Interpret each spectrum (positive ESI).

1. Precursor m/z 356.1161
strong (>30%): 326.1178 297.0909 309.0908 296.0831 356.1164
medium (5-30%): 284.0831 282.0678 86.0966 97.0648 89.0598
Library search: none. Ranked ion formulas (unconfirmed): C18H19N3O3P+, score 0.46. Fragments with one fitting formula: 89.0598 C4H9O2+, 86.0966 C5H12N+. Often a marker: 89.0598 (polyethylene glycol unit), 86.0966 (leucine or isoleucine immonium); isomers are possible. It comes off at 2.8 min.

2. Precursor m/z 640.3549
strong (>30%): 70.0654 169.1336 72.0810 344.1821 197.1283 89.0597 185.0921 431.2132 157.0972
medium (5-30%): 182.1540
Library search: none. Ranked ion formulas (unconfirmed): C30H50N5O10+, score 0.08. Fragments with one fitting formula: 157.0972 C7H13N2O2+, 89.0597 C4H9O2+, 72.0810 C4H10N+, 70.0654 C4H8N+. Often a marker: 89.0597 (polyethylene glycol unit), 70.0654 (proline immonium); isomers are possible. It comes off at 2.8 min.

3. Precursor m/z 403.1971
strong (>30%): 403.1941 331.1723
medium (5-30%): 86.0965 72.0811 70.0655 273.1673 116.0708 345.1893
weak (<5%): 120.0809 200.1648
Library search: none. No formula scored well. Fragments with one fitting formula: 120.0809 C8H10N+, 116.0708 C5H10NO2+, 86.0965 C5H12N+, 72.0811 C4H10N+, 70.0655 C4H8N+. Often a marker: 86.0965 (leucine or isoleucine immonium); isomers are possible. It comes off at 2.6 min.

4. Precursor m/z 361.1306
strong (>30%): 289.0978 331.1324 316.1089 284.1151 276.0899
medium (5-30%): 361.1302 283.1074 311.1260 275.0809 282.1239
Tentatively O=NN1CCN(c2cc3c(cc2F)c(=O)c(C(=O)O)cn3C2CC2)CC1 or a related isomer (C17H17FN4O4, [M+H]+). It comes off at 3.0 min.
Ranked candidates for C17H17FN4O4 [M+H]+: O=NN1CCN(c2cc3c(cc2F)c(=O)c(C(=O)O)cn3C2CC2)CC1 (0.26); not listed (0.74)
Fragment ions: m/z 275.0809 C17H11N2O2+ (H7FN2O2 lost); m/z 284.1151 C16H16N2O3+•; m/z 289.0978 C15H14FN2O3+ (C2H4N2O lost); m/z 316.1089 C16H15FN3O3+ (CH3NO lost); m/z 361.1302 C17H18FN4O4+ precursor

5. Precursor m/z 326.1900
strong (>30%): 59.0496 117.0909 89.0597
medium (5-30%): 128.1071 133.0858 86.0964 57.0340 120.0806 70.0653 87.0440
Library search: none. No formula scored well. Fragments with one fitting formula: 128.1071 C7H14NO+, 120.0806 C8H10N+, 89.0597 C4H9O2+, 87.0440 C4H7O2+, 86.0964 C5H12N+, 70.0653 C4H8N+, 59.0496 C3H7O+, 57.0340 C3H5O+. Often a marker: 89.0597 (polyethylene glycol unit); isomers are possible. It comes off at 2.5 min.

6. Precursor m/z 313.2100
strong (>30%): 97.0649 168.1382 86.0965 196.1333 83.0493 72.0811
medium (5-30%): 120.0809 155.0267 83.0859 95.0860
Ion formula probably C16H29N2O4+. A better scan would help confirm this. It comes off at 3.0 min.
Fragment ions: m/z 72.0811 C4H10N+; m/z 83.0493 C5H7O+; m/z 83.0859 C6H11+; m/z 86.0965 C5H12N+; m/z 95.0860 C7H11+; m/z 97.0649 C6H9O+; m/z 120.0809 C8H10N+ (C8H19NO4 lost); m/z 168.1382 C10H18NO+ (C6H11NO3 lost); m/z 196.1333 C11H18NO2+ (C5H11NO2 lost)

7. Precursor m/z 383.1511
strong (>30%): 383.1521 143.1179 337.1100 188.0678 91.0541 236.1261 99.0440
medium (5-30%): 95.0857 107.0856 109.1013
Ion formula probably C22H24ClN2O2+. It comes off at 3.2 min.
Fragment ions: m/z 91.0541 C7H7+; m/z 95.0857 C7H11+; m/z 99.0440 C5H7O2+; m/z 107.0856 C8H11+; m/z 109.1013 C8H13+; m/z 143.1179 C7H15N2O+; m/z 337.1100 C20H18ClN2O+ (C2H6O lost); m/z 383.1521 C22H24ClN2O2+ precursor

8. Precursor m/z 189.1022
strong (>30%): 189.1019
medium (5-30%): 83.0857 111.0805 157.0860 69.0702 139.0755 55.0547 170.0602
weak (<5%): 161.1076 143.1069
Ion formula probably C11H13N2O+. This ion alone may not settle the call. It comes off at 2.6 min.

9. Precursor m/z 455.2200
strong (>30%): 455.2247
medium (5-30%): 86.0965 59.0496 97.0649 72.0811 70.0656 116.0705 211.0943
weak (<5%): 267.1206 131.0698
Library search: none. No formula scored well. Fragments with one fitting formula: 116.0705 C5H10NO2+, 97.0649 C6H9O+, 86.0965 C5H12N+, 72.0811 C4H10N+, 70.0656 C4H8N+, 59.0496 C3H7O+. Often a marker: 86.0965 (leucine or isoleucine immonium), 70.0656 (proline immonium); isomers are possible. It comes off at 3.2 min.

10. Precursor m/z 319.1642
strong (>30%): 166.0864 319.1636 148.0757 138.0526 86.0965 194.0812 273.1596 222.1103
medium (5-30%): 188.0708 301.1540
C17H23N2O4+; most likely C17H22N2O4 as [M+H]+. No structure assigned. It comes off at 2.5 min.
Fragment ions: m/z 86.0965 C5H12N+; m/z 148.0757 C9H10NO+ (C8H13NO3 lost); m/z 166.0864 C9H12NO2+ (C8H11NO2 lost); m/z 188.0708 C11H10NO2+ (C6H13NO2 lost); m/z 194.0812 C10H12NO3+ (C7H11NO lost); m/z 273.1596 C16H21N2O2+ (CH2O2 lost); m/z 301.1540 C17H21N2O3+ (H2O lost); m/z 319.1636 C17H23N2O4+ precursor

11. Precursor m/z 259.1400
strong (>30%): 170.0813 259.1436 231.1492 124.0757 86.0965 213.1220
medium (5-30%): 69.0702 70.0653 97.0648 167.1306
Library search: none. No formula scored well. Fragments with one fitting formula: 170.0813 C8H12NO3+, 124.0757 C7H10NO+, 86.0965 C5H12N+, 70.0653 C4H8N+, 69.0702 C5H9+. Often a marker: 86.0965 (leucine or isoleucine immonium), 70.0653 (proline immonium); isomers are possible. It comes off at 2.8 min.

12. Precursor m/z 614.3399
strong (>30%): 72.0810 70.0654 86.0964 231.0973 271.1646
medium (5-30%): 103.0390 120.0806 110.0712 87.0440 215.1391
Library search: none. No formula scored well. Fragments with one fitting formula: 120.0806 C8H10N+, 110.0712 C5H8N3+, 103.0390 C4H7O3+, 87.0440 C4H7O2+, 86.0964 C5H12N+, 72.0810 C4H10N+, 70.0654 C4H8N+. Often a marker: 70.0654 (proline immonium); isomers are possible. It comes off at 2.5 min.

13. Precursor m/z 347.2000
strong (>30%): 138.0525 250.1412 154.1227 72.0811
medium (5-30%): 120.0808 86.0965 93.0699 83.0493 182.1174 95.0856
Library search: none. No formula scored well. Fragments with one fitting formula: 154.1227 C9H16NO+, 120.0808 C8H10N+, 95.0856 C7H11+, 93.0699 C7H9+, 86.0965 C5H12N+, 83.0493 C5H7O+, 72.0811 C4H10N+. Often a marker: 120.0808 (phenylalanine immonium), 86.0965 (leucine or isoleucine immonium); isomers are possible. It comes off at 3.0 min.

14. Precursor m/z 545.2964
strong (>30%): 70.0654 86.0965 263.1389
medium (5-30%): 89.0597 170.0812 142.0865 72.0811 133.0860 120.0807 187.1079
Ion formula probably C28H41N4O7+. It comes off at 2.8 min.
Fragment ions: m/z 70.0654 C4H8N+; m/z 72.0811 C4H10N+; m/z 86.0965 C5H12N+; m/z 120.0807 C8H10N+; m/z 142.0865 C7H12NO2+; m/z 170.0812 C8H12NO3+; m/z 187.1079 C8H15N2O3+; m/z 263.1389 C14H19N2O3+

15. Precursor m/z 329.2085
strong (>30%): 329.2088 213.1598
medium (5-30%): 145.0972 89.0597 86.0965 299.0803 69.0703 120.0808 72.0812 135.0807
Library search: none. Ranked ion formulas (unconfirmed): C16H29N2O5+, score 0.33. Fragments with one fitting formula: 145.0972 C6H13N2O2+, 135.0807 C9H11O+, 120.0808 C8H10N+, 89.0597 C4H9O2+, 86.0965 C5H12N+, 72.0812 C4H10N+, 69.0703 C5H9+. Often a marker: 120.0808 (phenylalanine immonium), 89.0597 (polyethylene glycol unit), 86.0965 (leucine or isoleucine immonium); isomers are possible. It comes off at 2.9 min.

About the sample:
Source given for the study: environmental samples
MS platform: Q Exactive
Preparation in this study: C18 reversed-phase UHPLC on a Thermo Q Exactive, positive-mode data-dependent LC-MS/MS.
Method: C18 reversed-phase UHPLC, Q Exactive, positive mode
Project: EMP 500 Metabolomics
